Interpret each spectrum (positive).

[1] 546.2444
147.0440 154 C9H7O2+
148.0476 99
164.0085 44 C2H8NNaO4P+
337.8964 52
337.9314 39
349.1989 43 C18H30NaO5+ loss of C5H12NO5P
405.2247 999 C21H34NaO6+ loss of C2H8NO4P
423.2360 156 C21H36NaO7+ loss of C2H6NO3P
503.2024 241 C21H37NaO10P+ loss of C2H5N
546.2437 226 precursor
Annotation?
Likely formula C23H42NO10P ([M+Na]+, ion C23H42NNaO10P+). It comes off at 6.1 min.
Candidates for C23H42NO10P [M+Na]+, with the chance of each: CCCCCC(O)C=CC1C(O)CC(O)C1CC=CCC(=O)OC(CO)COP(=O)(O)OCCN (in silico): 20% | none of these: 80%

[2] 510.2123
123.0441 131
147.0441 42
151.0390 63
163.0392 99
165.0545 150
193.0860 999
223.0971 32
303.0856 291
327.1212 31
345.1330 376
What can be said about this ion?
Low-mass fragments fit 151.0390 C8H7O3+, 123.0441 C7H7O2+. It comes off at 5.0 min.

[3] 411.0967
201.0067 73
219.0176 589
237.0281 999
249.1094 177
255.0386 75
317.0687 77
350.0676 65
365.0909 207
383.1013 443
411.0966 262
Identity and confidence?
Reads as metal adduct ion. It comes off at 5.1 min.

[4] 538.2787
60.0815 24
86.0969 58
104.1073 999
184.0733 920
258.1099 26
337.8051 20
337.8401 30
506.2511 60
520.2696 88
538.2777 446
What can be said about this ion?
Candidate ion formulas, none certain: C24H45NO10P+ (70% of fragment height); C29H41NNaO7+ (70% of fragment height). Top candidate: [M+H]+ of C24H44NO10P. If C24H45NO10P+: assigned ions: 520.2696 C24H43NO9P+, 506.2511 C23H41NO9P+, 184.0733 C5H15NO4P+, 104.1073 C5H14NO+, 86.0969 C5H12N+. It comes off at 5.7 min.

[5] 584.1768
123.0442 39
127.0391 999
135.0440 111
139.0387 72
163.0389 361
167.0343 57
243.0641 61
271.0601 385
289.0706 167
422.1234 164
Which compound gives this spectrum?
Mass differences fit C6H10O5 to 422.1234. Low-mass fragments fit 127.0391 C6H7O3+. It comes off at 4.8 min.

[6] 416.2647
95.0860 53 C7H11+
107.0855 30
109.1015 64 C8H13+
125.0959 37
149.1325 37
151.1119 176 C10H15O+
163.1478 74 C12H19+
173.1321 44 C13H17+
191.1432 578 C13H19O+
209.1536 999 C13H21O2+
Best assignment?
Likely formula C21H34O7 ([M+NH4]+, ion C21H38NO7+). It comes off at 4.7 min.

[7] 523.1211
147.0441 76 C9H7O2+
169.0261 90 C9H6NaO2+
185.0209 98 C9H6NaO3+
215.0525 155 C7H12NaO6+
343.0786 100 C16H16NaO7+ loss of C9H8O4
359.0737 105 C16H16NaO8+ loss of C9H8O3
361.0891 603 C16H18NaO8+ loss of C9H6O3
377.0840 748 C16H18NaO9+ loss of C9H6O2
505.1115 104 C25H22NaO10+ loss of H2O
523.1208 999 precursor
What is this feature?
[M+Na]+ of C25H24O11; a weak lead is O=C(C=Cc1ccc(O)cc1)OC1CC(O)(C(=O)O)CC(OC(=O)C=Cc2ccc(O)c(O)c2)C1O or something close to it. It comes off at 5.3 min.

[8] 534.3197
86.0970 51 C5H12N+
104.1073 183 C5H14NO+
147.0444 35
184.0734 999 C5H15NO4P+
242.3013 17
317.0942 23
337.8819 20
337.9175 36
498.2969 28
516.3077 102
What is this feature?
Likely the lipid PC 18:2 (C26H48NO8P, [M+H]+). It comes off at 6.4 min.

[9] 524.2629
111.0445 32
137.0597 161 C8H9O2+
203.1794 34
231.1743 74 C16H23O+
249.1847 141 C16H25O2+
277.1797 999 C17H25O3+
295.1904 205 C17H27O4+
320.2220 38
351.2164 621 C20H31O5+ loss of C3H12NO5P
383.2426 437 C21H35O6+ loss of C2H8NO4P
Identity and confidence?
Tentative composition C23H43NO10P+. Another ion of the same compound would help confirm this. It comes off at 6.1 min.

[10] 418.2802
95.0857 33
109.1014 152 C8H13+
119.0858 91 C9H11+
133.1011 37
135.1168 240 C10H15+
137.0962 30
175.1481 181 C13H19+
193.1586 278 C13H21O+
211.1692 999 C13H23O2+
377.0833 44
Best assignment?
Likely formula C21H36O7 ([M+NH4]+, ion C21H40NO7+). It comes off at 4.8 min.

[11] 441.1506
85.0290 156 C4H5O2+
109.0287 275 C6H5O2+
127.0391 999 C6H7O3+
147.0288 146 C5H7O5+
169.0496 114 C8H9O4+
187.0600 266 C8H11O5+
213.0392 218 C9H9O6+
231.0499 403 C9H11O7+
273.0603 249 C11H13O8+ loss of C8H12N2O2
291.0715 221 C11H15O9+ loss of C8H10N2O
Which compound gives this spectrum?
Likely formula C19H21NO10 ([M+NH4]+, ion C19H25N2O10+). It comes off at 5.5 min.

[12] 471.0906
85.0290 25 C4H5O2+
109.0288 61 C6H5O2+
110.0319 29
127.0393 49 C6H7O3+
185.0421 117 C6H10NaO5+
266.1016 23
267.1064 42
308.0288 65 C15H9NaO6+•
309.0370 228 C15H10NaO6+ loss of C6H10O5
471.0900 999 precursor
Annotation?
[M+Na]+ of C21H20O11; probably Kaempferol-3-O-glucoside, O=c1c(OC2OC(CO)C(O)C(O)C2O)c(-c2ccc(O)cc2)oc2cc(O)cc(O)c12 or a near isomer. It comes off at 4.8 min.
Candidates for C21H20O11 [M+Na]+, with the chance of each: Kaempferol-3-O-glucoside, O=c1c(OC2OC(CO)C(O)C(O)C2O)c(-c2ccc(O)cc2)oc2cc(O)cc(O)c12: 13% | none of these: 87%

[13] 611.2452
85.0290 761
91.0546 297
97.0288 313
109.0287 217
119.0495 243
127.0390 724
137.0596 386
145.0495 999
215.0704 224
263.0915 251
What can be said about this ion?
Low-mass fragments fit 145.0495 C6H9O4+, 127.0390 C6H7O3+, 109.0287 C6H5O2+, 97.0288 C5H5O2+, 91.0546 C7H7+, 85.0290 C4H5O2+. Possible markers: 91.0546 (benzyl or tropylium). It comes off at 4.7 min.

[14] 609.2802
106.1298 22
309.1740 40
327.1845 234 C20H25NO3+•
345.1942 277 C20H27NO4+•
383.2102 999 C23H29NO4+•
401.2206 282 C23H31NO5+•
414.7930 20
415.2379 26
424.2376 41
443.2291 274 C22H35O9+ loss of C11H6N2
Which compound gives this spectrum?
Tentatively Reserpine, COC(=O)C1C2CC3c4[nH]c5cc(OC)ccc5c4CCN3CC2CC(OC(=O)c2cc(OC)c(OC)c(OC)c2)C1OC (C33H40N2O9, [M+H]+). A better scan would help confirm this. It comes off at 5.9 min.
Candidates for C33H40N2O9 [M+H]+, with the chance of each: Reserpine, COC(=O)C1C2CC3c4[nH]c5cc(OC)ccc5c4CCN3CC2CC(OC(=O)c2cc(OC)c(OC)c(OC)c2)C1OC: 60% | Methoserpidine, COC(=O)C1C2CC3c4[nH]c5ccc(OC)cc5c4CCN3CC2CC(OC(=O)c2cc(OC)c(OC)c(OC)c2)C1OC: 5% | none of these: 35%

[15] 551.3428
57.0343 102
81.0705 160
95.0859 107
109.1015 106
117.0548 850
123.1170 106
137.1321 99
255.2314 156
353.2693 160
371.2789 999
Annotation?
Candidate ion formulas, none certain: C27H51O11+ (73% of fragment height). Top candidate: [M+H]+ of C27H50O11. If C27H51O11+: fragment formulas: 371.2789 C21H39O5+, 353.2693 C21H37O4+, 137.1321 C10H17+, 123.1170 C9H15+, 117.0548 C5H9O3+, 109.1015 C8H13+, 95.0859 C7H11+, 81.0705 C6H9+, 57.0343 C3H5O+. Mass differences fit C6H12O6 to 371.2789. It comes off at 5.2 min.

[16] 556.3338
117.0549 999 C5H9O3+
207.1756 49 C14H23O+
225.1852 59 C14H25O2+
243.1965 49 C14H27O3+
249.1857 40 C16H25O2+
285.2072 38
337.8628 35
337.9015 48
341.2321 399
359.2422 207
Which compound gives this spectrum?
Tentative composition C25H50NO12+. Another ion of the same compound would help confirm this. It comes off at 5.8 min.

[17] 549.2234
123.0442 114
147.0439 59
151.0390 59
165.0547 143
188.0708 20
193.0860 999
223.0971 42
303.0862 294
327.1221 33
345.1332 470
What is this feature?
Low-mass fragments fit 151.0390 C8H7O3+, 123.0442 C7H7O2+. It comes off at 5.0 min.

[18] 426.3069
59.0499 299 C3H7O+
103.0757 103 C5H11O2+
117.0912 71 C6H13O2+
131.0703 999 C6H11O3+
148.0254 37
153.8030 38
189.1126 55 C9H17O4+
200.2303 36
337.9016 60
381.2495 61 C18H37O8+ loss of C2H7N
What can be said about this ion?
Tentative composition C20H44NO8+. It comes off at 5.8 min.

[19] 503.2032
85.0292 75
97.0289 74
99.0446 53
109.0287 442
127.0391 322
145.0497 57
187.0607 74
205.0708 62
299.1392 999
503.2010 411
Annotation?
Candidate ion formulas, none certain: C25H31N2O9+ (85% of fragment height). Low-mass fragments fit 145.0497 C6H9O4+, 127.0391 C6H7O3+, 109.0287 C6H5O2+, 99.0446 C5H7O2+, 97.0289 C5H5O2+. It comes off at 4.7 min.

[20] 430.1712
69.0342 99 C4H5O+
85.0289 630 C4H5O2+
97.0288 261 C5H5O2+
99.0444 122 C5H7O2+
105.0186 335 C3H5O4+
109.0287 295 C6H5O2+
127.0391 999 C6H7O3+
145.0495 439 C6H9O4+
159.0288 310 C6H7O5+
231.0499 184 C9H11O7+ loss of C10H17NO3
Annotation?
[M+NH4]+ of C19H24O10; a weak lead is C=CCc1ccc(OC2OC(COC(=O)CC(=O)O)C(O)C(O)C2O)c(OC)c1 or something close to it. It comes off at 5.4 min.
Candidates for C19H24O10 [M+NH4]+, with the chance of each: C=CCc1ccc(OC2OC(COC(=O)CC(=O)O)C(O)C(O)C2O)c(OC)c1: 26% | none of these: 74%

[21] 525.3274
57.0343 68 C3H5O+
97.1014 31
117.0549 999 C5H9O3+
133.0914 19
163.0396 65 C9H7O3+
217.1940 29
327.2533 167 C19H35O4+ loss of C6H14O7
345.2638 119 C19H37O5+ loss of C6H12O6
439.1380 100
481.1468 302
Annotation?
Tentative composition C25H49O11+. It comes off at 5.9 min.
Candidates for C25H48O11 [M+H]+, with the chance of each: CCCCCCCCCCCCCOC(O)C(O)=C(O)C(CCO)OC1OC(CO)C(O)C(O)C1O: 10% | CCCCCCCCCCCCCOC1OC(CO)C(OC2OC(CO)C(O)C(O)C2O)C(O)C1O: 4% | none of these: 86%

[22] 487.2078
91.0550 121 C7H7+
119.0489 45 C8H7O+
133.1537 51
147.0440 999 C9H7O2+
165.0551 50 C9H9O3+
309.0961 227
What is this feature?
Tentative composition C25H31N2O8+. Another ion of the same compound would help confirm this. It comes off at 6.0 min.

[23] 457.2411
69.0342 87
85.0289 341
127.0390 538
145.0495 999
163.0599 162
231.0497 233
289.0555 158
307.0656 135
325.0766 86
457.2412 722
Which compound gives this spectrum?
Candidate ion formulas, none certain: C21H38NaO9+ (50% of fragment height). Low-mass fragments fit 145.0495 C6H9O4+, 127.0390 C6H7O3+, 85.0289 C4H5O2+. It comes off at 4.8 min.

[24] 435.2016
167.0702 348 C9H11O3+
181.0861 717 C10H13O3+
189.0911 564 C12H13O2+
285.1129 238 C17H17O4+ loss of C6H14O4
315.1224 186 C18H19O5+ loss of C5H12O3
317.1375 166
346.1417 142 C19H22O6+•
360.1562 483
361.1627 313
394.1194 999
What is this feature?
Ion formula C23H31O8+; adduct and structure open. It comes off at 5.0 min.

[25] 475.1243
91.0547 999 C7H7+
233.0446 163 C12H9O5+
293.0809 370 C18H13O4+ loss of C5H10O7
311.0915 219 C18H15O5+ loss of C5H8O6
317.0809 73 C20H13O4+ loss of C3H10O7
335.0914 729 C20H15O5+ loss of C3H8O6
353.1020 229 C20H17O6+ loss of C3H6O5
421.0936 79 C23H17O8+ loss of 3 H2O
439.1019 127
457.1136 75 C23H21O10+ loss of H2O
Identity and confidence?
Tentative composition C23H23O11+. It comes off at 5.5 min.

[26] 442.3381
57.0343 82 C3H5O+
59.0499 999 C3H7O+
99.0808 31
101.0965 28
115.0757 45 C6H11O2+
117.0913 641 C6H13O2+
175.1329 254 C9H19O3+
233.1746 68 C12H25O4+
251.1845 23
425.3108 53 C21H45O8+ loss of NH3
Which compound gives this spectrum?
Likely PPG (7), CC(O)COC(C)COC(C)COC(C)COC(C)COC(C)COC(C)CO (C21H44O8, [M+NH4]+). Class: Organooxygen compounds. It comes off at 6.2 min.
Candidates for C21H44O8 [M+NH4]+, with the chance of each: PPG (7), CC(O)COC(C)COC(C)COC(C)COC(C)COC(C)COC(C)CO: 86% | CC(O)COCC(C)OCC(C)OCC(C)OCC(C)OCC(C)OCC(C)O: 3% | none of these: 11%

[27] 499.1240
76.9361 16
143.1516 19
163.0389 999 C9H7O3+
229.0808 18
319.0819 190 C16H15O7+ loss of C9H8O4
337.8857 36
337.9308 56
448.7240 20
455.1306 45
499.1200 121 precursor
What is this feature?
Tentatively Isochlorogenic acid A, O=C(C=Cc1ccc(O)c(O)c1)OC1CC(O)(C(=O)O)CC(OC(=O)C=Cc2ccc(O)c(O)c2)C1O (C25H24O12, [M+H-H2O]+). A better scan would help confirm this. It comes off at 6.1 min.
Candidates, with the chance of each: Isochlorogenic acid A, O=C(C=Cc1ccc(O)c(O)c1)OC1CC(O)(C(=O)O)CC(OC(=O)C=Cc2ccc(O)c(O)c2)C1O as [M+H-H2O]+: 61% | 3,4-di-O-caffeoylquinic acid, O=C(C=Cc1ccc(O)c(O)c1)OC1CC(O)(C(=O)O)CC(O)C1OC(=O)C=Cc1ccc(O)c(O)c1 as [M+H-H2O]+: 6% | Cynarin, O=C(C=Cc1ccc(O)c(O)c1)OC1CC(OC(=O)C=Cc2ccc(O)c(O)c2)(C(=O)O)CC(O)C1O as [M+H-H2O]+: 5% | 3,4-Dicaffeoyl-1,5-quinolactone, O=C(C=Cc1ccc(O)c(O)c1)OC1CC2(O)CC(OC2=O)C1OC(=O)C=Cc1ccc(O)c(O)c1 as [M+H]+: 4% | none of these: 24%

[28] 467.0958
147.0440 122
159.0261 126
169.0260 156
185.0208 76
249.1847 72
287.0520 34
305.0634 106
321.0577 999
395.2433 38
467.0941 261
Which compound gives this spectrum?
Likely formula C22H20O10 ([M+Na]+, ion C22H20NaO10+). It comes off at 5.4 min.

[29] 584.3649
57.0342 54 C3H5O+
117.0549 999 C5H9O3+
127.0389 42 C6H7O3+
205.0706 50 C8H13O6+
253.2166 81 C16H29O2+
277.2165 60 C18H29O2+
337.9176 46
369.2635 536
369.3083 33
387.2731 172
Annotation?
Tentative composition C27H54NO12+. Another ion of the same compound would help confirm this. It comes off at 6.5 min.

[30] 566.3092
73.9227 40
86.0970 51 C5H12N+
104.1074 979 C5H14NO+
184.0735 999 C5H15NO4P+
253.7695 43
534.2838 51 C25H45NO9P+ loss of CH4O
540.6982 48
548.2993 85 C26H47NO9P+ loss of H2O
566.3093 520 precursor
What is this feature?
Tentative composition C26H49NO10P+. It comes off at 6.3 min.

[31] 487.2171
85.0291 71 C4H5O2+
97.0288 218 C5H5O2+
115.0392 149 C5H7O3+
127.0390 66 C6H7O3+
145.0496 32
157.0496 999 C7H9O4+
175.0601 608 C7H11O5+
205.0703 29
325.1620 663 C15H26NaO6+ loss of C6H10O5
487.2151 197 precursor
What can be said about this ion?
Likely formula C21H36O11 ([M+Na]+, ion C21H36NaO11+). Another ion of the same compound would help confirm this. It comes off at 5.1 min.

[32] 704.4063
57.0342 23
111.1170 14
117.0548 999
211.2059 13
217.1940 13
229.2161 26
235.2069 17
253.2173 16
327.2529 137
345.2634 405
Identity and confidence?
Candidate ion formulas, none certain: C44H54N3O5+ (84% of fragment height). Low-mass fragments fit 117.0548 C5H9O3+. It comes off at 5.2 min.

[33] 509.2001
141.0157 132 C4H6NaO4+
229.1202 122 C13H18NaO2+
303.0675 31
347.1464 999 C17H24NaO6+ loss of C6H10O5
509.1989 430 precursor
What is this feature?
Tentative composition C23H34NaO11+. It comes off at 4.7 min.

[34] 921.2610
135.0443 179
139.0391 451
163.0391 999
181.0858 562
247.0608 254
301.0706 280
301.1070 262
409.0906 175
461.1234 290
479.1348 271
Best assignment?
Low-mass fragments fit 139.0391 C7H7O3+. It comes off at 4.7 min.

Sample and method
Organism: Prunus africana
MS platform: Orbitrap Fusion
Material: leaf
Setting: botanical garden, adult live plants
Project: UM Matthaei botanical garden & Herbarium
